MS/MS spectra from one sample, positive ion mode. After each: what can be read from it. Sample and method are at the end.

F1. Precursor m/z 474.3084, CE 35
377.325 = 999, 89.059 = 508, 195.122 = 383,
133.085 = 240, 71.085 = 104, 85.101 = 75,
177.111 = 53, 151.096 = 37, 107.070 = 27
Composition C21H48NO8S+; not identified further. Likely class: Organic sulfuric acids and derivatives. (p = 0.98). Retention 1.9 min.
Peak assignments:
- m/z 71.085 C5H11+
- m/z 85.101 C6H13+
- m/z 89.059 C4H9O2+
- m/z 133.085 C6H13O3+
- m/z 177.111 C8H17O4+
- m/z 195.122 C8H19O5+

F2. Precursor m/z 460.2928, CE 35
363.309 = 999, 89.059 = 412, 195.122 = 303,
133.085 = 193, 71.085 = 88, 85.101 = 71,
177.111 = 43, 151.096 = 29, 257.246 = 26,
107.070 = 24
[M+NH4]+ of C20H42O8S; probably CCCCCCCCCCCCOCCOCCOCCOCCOS(=O)(=O)O or a near isomer. Likely class: Organic sulfuric acids and derivatives. (p = 0.75). Retention 1.9 min.
Candidates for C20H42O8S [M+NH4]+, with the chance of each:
- CCCCCCCCCCCCOCCOCCOCCOCCOS(=O)(=O)O 75%
- not listed 25%
Peak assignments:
- m/z 71.085 C5H11+
- m/z 85.101 C6H13+
- m/z 89.059 C4H9O2+
- m/z 133.085 C6H13O3+
- m/z 177.111 C8H17O4+
- m/z 195.122 C8H19O5+
- m/z 363.309 C20H43O5+

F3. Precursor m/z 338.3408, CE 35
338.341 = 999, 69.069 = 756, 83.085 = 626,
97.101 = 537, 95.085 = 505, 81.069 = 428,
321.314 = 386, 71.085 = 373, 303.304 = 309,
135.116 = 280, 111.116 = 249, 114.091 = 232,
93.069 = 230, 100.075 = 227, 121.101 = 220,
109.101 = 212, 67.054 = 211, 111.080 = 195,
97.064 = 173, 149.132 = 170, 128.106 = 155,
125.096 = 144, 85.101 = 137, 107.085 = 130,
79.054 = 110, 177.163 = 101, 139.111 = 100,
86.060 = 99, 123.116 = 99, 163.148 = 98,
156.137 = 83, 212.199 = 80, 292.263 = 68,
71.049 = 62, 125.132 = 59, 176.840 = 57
C22H44NO+; most likely C22H43NO as [M+H]+. No structure assigned. Likely class: Fatty Acyls. (p = 0.94). Retention 1.7 min.
Peak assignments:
- m/z 67.054 C5H7+
- m/z 69.069 C5H9+
- m/z 71.049 C4H7O+
- m/z 71.085 C5H11+
- m/z 79.054 C6H7+
- m/z 81.069 C6H9+
- m/z 83.085 C6H11+
- m/z 85.101 C6H13+
- m/z 86.060 C4H8NO+
- m/z 93.069 C7H9+
- m/z 95.085 C7H11+
- m/z 97.064 C6H9O+
- m/z 97.101 C7H13+
- m/z 100.075 C5H10NO+
- m/z 107.085 C8H11+
- m/z 109.101 C8H13+
- m/z 111.080 C7H11O+
- m/z 111.116 C8H15+
- m/z 114.091 C6H12NO+
- m/z 121.101 C9H13+
- m/z 123.116 C9H15+
- m/z 125.096 C8H13O+
- m/z 125.132 C9H17+
- m/z 128.106 C7H14NO+
- m/z 135.116 C10H15+
- m/z 139.111 C9H15O+
- m/z 149.132 C11H17+
- m/z 156.137 C9H18NO+
- m/z 163.148 C12H19+
- m/z 177.163 C13H21+
- m/z 212.199 C13H26NO+
- m/z 303.304 C22H39+
- m/z 321.314 C22H41O+
- m/z 338.341 precursor

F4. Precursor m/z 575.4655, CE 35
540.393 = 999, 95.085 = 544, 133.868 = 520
Best ion formula, uncertain: C36H63O5+. A better scan would help confirm this. The spectrum may be mixed. Retention 1.7 min.

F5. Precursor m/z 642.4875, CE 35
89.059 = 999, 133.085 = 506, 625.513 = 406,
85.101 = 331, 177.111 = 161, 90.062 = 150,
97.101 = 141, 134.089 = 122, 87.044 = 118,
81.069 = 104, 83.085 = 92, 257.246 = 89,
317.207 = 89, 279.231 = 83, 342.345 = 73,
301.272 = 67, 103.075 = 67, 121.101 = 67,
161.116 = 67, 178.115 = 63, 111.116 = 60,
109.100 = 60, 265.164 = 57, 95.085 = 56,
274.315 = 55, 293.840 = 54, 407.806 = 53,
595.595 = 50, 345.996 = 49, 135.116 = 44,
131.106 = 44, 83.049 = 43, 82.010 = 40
No confident match or formula. Retention 1.7 min.

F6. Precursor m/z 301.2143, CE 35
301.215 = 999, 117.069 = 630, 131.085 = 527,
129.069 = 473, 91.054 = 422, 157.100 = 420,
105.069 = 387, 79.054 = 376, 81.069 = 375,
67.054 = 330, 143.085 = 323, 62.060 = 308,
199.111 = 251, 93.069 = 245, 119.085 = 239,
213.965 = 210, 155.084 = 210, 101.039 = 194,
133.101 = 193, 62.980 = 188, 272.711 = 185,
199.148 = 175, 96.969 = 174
Best ion formula, uncertain: C20H29O2+. (p = 0.76). Retention 1.8 min.
Peak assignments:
- m/z 67.054 C5H7+
- m/z 79.054 C6H7+
- m/z 81.069 C6H9+
- m/z 91.054 C7H7+
- m/z 93.069 C7H9+
- m/z 105.069 C8H9+
- m/z 117.069 C9H9+
- m/z 119.085 C9H11+
- m/z 129.069 C10H9+
- m/z 131.085 C10H11+
- m/z 133.101 C10H13+
- m/z 143.085 C11H11+
- m/z 155.084 C12H11+
- m/z 157.100 C12H13+
- m/z 199.111 C14H15O+
- m/z 199.148 C15H19+
- m/z 301.215 precursor

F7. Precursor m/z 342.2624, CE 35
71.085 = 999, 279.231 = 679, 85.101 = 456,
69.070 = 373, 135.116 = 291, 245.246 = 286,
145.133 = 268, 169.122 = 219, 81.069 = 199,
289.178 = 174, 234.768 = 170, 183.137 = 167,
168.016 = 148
Best ion formula, uncertain: C19H36NO4+. (p = 0.70) The spectrum may be mixed. Retention 1.8 min.
Peak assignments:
- m/z 69.070 C5H9+
- m/z 71.085 C5H11+
- m/z 81.069 C6H9+
- m/z 85.101 C6H13+
- m/z 135.116 C10H15+
- m/z 169.122 C10H17O2+
- m/z 183.137 C11H19O2+
- m/z 245.246 C15H33O2+
- m/z 279.231 C18H31O2+

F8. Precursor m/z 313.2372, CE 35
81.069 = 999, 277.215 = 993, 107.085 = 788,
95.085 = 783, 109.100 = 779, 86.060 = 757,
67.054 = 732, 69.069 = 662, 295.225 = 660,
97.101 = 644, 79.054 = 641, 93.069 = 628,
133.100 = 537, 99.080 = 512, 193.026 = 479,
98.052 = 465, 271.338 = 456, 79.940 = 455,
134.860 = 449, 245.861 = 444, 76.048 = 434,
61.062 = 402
Composition C18H33O4+; not identified further. A better scan would help confirm this. (p = 0.96). Retention 1.9 min.
Candidates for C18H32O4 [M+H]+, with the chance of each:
- CCCCCC(=O)CCCC(=O)CCCCCCCC(=O)O (in silico) 7%
- not listed 93%
Peak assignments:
- m/z 67.054 C5H7+
- m/z 69.069 C5H9+
- m/z 79.054 C6H7+
- m/z 81.069 C6H9+
- m/z 93.069 C7H9+
- m/z 95.085 C7H11+
- m/z 97.101 C7H13+
- m/z 99.080 C6H11O+
- m/z 107.085 C8H11+
- m/z 109.100 C8H13+
- m/z 133.100 C10H13+
- m/z 277.215 C18H29O2+
- m/z 295.225 C18H31O3+

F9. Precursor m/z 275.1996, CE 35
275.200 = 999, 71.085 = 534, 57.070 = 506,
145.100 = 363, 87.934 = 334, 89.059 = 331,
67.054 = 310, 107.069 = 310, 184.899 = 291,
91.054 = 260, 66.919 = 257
Best ion formula, uncertain: C18H27O2+. (p = 0.89) The spectrum may be mixed. Retention 1.8 min.
Candidates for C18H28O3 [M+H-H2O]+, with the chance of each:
- panaquinquecol 1, C=CC(O)C#CC#CCC(O)C(CCCCCCC)OC 12%
- not listed 88%
Peak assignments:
- m/z 57.070 C4H9+
- m/z 67.054 C5H7+
- m/z 71.085 C5H11+
- m/z 91.054 C7H7+
- m/z 145.100 C11H13+
- m/z 275.200 precursor

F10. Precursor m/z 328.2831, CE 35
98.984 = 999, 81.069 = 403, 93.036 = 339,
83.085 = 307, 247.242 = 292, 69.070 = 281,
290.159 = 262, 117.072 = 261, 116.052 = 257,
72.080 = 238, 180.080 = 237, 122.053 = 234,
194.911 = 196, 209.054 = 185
Best ion formula, uncertain: C19H38NO3+. Much of the strong signal is not assigned to this ion. Retention 1.9 min.

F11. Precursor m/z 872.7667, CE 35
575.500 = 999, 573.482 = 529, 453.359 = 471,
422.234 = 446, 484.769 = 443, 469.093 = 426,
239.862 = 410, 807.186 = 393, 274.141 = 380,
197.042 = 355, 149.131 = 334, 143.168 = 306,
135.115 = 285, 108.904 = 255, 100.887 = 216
Best ion formula, uncertain: C55H102NO6+. Retention 1.8 min.

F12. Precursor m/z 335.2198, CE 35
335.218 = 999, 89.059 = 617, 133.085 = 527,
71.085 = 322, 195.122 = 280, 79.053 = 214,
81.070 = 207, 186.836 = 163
Best ion formula, uncertain: C20H31O4+. (p = 0.66) The spectrum may be mixed. Retention 1.8 min.
Peak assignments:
- m/z 71.085 C5H11+
- m/z 79.053 C6H7+
- m/z 81.070 C6H9+
- m/z 335.218 precursor

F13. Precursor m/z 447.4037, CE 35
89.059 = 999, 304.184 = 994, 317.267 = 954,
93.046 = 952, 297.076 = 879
Best ion formula, uncertain: C26H55O5+. A better scan would help confirm this. Much of the strong signal is not assigned to this ion. Retention 1.8 min.

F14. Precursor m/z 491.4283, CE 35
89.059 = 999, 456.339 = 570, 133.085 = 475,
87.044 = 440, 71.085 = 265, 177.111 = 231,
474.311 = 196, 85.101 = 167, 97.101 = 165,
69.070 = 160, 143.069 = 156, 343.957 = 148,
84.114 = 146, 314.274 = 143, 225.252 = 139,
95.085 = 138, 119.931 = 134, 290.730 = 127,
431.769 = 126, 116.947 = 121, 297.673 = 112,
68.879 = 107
Unknown. Retention 1.7 min.

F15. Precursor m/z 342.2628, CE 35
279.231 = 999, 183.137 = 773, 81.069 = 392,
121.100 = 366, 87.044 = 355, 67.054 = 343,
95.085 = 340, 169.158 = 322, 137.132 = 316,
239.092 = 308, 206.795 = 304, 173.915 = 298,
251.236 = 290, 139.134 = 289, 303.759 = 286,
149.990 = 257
Best ion formula, uncertain: C19H36NO4+. (p = 0.80). Retention 1.9 min.
Peak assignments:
- m/z 67.054 C5H7+
- m/z 81.069 C6H9+
- m/z 87.044 C4H7O2+
- m/z 95.085 C7H11+
- m/z 121.100 C9H13+
- m/z 137.132 C10H17+
- m/z 169.158 C11H21O+
- m/z 183.137 C11H19O2+
- m/z 251.236 C17H31O+
- m/z 279.231 C18H31O2+

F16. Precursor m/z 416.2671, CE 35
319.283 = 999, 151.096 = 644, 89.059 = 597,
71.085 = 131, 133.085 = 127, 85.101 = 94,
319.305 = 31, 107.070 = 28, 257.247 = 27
[M+NH4]+ of C18H38O7S; a weak lead is 2-[2-(2-dodecoxyethoxy)ethoxy]ethyl hydrogen sulfate, CCCCCCCCCCCCOCCOCCOCCOS(=O)(=O)O or something close to it. Likely class: Organic sulfuric acids and derivatives. (p = 0.69). Retention 1.9 min.
Candidates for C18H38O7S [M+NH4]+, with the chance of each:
- 2-[2-(2-dodecoxyethoxy)ethoxy]ethyl hydrogen sulfate, CCCCCCCCCCCCOCCOCCOCCOS(=O)(=O)O 69%
- not listed 31%
Peak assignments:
- m/z 71.085 C5H11+
- m/z 85.101 C6H13+
- m/z 89.059 C4H9O2+
- m/z 133.085 C6H13O3+
- m/z 151.096 C6H15O4+
- m/z 319.283 C18H39O4+

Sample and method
Organism or sample type: Homo sapiens
Instrument: Obitrap ID-X Tribrid
Study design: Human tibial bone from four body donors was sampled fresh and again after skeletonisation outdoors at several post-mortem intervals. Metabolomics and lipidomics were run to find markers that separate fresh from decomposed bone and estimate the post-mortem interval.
Clinical group: deceased body donor
Time: 2-10 days (fresh, pre-placement)
Material: tibial bone
Decomposition stage: Fresh
Method: HILIC, positive ESI, metabolomics
Data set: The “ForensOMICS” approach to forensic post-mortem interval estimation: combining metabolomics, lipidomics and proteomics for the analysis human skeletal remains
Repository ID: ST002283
